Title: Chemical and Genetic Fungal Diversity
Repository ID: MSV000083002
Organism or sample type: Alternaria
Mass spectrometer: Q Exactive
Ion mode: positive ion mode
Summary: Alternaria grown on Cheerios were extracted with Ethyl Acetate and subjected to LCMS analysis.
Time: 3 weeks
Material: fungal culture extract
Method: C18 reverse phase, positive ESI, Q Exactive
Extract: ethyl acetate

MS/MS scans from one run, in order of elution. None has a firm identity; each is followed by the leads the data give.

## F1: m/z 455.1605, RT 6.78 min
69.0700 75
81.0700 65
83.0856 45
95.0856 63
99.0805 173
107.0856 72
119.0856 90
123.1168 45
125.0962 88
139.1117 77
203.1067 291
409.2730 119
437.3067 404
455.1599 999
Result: Likely formula C24H29ClO5 ([M+Na]+, ion C24H29ClNaO5+). A better scan would help confirm this.
Assigned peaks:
69.0700 C5H9+
81.0700 C6H9+
83.0856 C6H11+
95.0856 C7H11+
99.0805 C6H11O+
107.0856 C8H11+
119.0856 C9H11+
123.1168 C9H15+
125.0962 C8H13O+
139.1117 C9H15O+
203.1067 C13H15O2+
455.1599 precursor

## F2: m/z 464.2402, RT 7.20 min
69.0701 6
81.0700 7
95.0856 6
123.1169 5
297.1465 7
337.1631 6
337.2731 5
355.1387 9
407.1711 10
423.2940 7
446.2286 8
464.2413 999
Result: Tentative composition C26H35NNaO5+. Another ion of the same compound would help confirm this.
Assigned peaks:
69.0701 C5H9+
81.0700 C6H9+
95.0856 C7H11+
123.1169 C9H15+
297.1465 C17H22NaO3+
355.1387 C18H22NNaO5+•
407.1711 C22H26NNaO5+•
464.2413 precursor

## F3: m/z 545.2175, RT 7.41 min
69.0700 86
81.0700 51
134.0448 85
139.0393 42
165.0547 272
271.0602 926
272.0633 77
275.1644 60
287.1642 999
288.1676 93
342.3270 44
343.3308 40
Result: Low-mass fragments fit 81.0700 C6H9+, 69.0700 C5H9+. No confident formula. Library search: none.
